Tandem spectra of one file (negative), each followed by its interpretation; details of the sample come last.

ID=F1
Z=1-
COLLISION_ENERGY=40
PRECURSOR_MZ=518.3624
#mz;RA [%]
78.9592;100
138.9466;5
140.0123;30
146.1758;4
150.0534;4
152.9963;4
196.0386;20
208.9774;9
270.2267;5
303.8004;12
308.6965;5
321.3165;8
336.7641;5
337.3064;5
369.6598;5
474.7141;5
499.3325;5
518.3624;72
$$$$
A weak lead: LPE O-22:2, C27H54NO6P, [M-H]-. Estimated probability 0.65. Elutes at 11.5 min.
Fragment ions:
- 518.3624 precursor
- 321.3165 C22H41O-
- 196.0386 C5H11NO5P-
- 152.9963 C3H6O5P-
- 140.0123 C2H7NO4P-
- 78.9592 O3P-

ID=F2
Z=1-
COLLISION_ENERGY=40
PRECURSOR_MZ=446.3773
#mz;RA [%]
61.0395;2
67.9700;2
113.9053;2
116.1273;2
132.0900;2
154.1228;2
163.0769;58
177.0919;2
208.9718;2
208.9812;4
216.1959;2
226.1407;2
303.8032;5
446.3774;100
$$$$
Formula candidates: C25H53NO3P- (score 0.34, explains 42%). Elutes at 12.7 min.

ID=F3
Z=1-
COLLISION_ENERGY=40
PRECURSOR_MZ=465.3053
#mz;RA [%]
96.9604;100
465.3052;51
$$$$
Likely cholesterol sulfate, CC(C)CCCC(C)C1CCC2C3CC=C4CC(OS(=O)(=O)O)CCC4(C)C3CCC12C or a close isomer (C27H46O4S, [M-H]-). Likely class: Steroids and steroid derivatives. Estimated probability 0.84. Elutes at 11.3 min.
Fragment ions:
- 465.3052 precursor
- 96.9604 HO4S-
Chance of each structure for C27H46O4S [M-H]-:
- cholesterol sulfate, CC(C)CCCC(C)C1CCC2C3CC=C4CC(OS(=O)(=O)O)CCC4(C)C3CCC12C, p=41%
- CC(CCC(C)(C)C)C1CCC2C3CC=C4CC(OS(=O)(=O)O)CCC4(C)C3CCC12C, p=10%
- CC(C)CCCC(C)C1CCC2C3CC=C4C(OS(=O)(=O)O)CCCC4(C)C3CCC12C, p=10%
- CC(C)CCCC(C)C1CC2C3CC=C4CC(OS(=O)(=O)O)CCC4(C)C3CCC2(C)C1, p=4%
- CC(C)CCCC(C)C1CCC2C3CC=C4CCCC(OS(=O)(=O)O)C4(C)C3CCC12C, p=3%
- other, p=32%

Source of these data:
Source: Homo sapiens
Mass spectrometer: Thermo Q Exactive HF-X Orbitrap
Method: reversed phase C18, negative mode
Treatment: untreated control
Material: monocytes (cultured cells)
Sample: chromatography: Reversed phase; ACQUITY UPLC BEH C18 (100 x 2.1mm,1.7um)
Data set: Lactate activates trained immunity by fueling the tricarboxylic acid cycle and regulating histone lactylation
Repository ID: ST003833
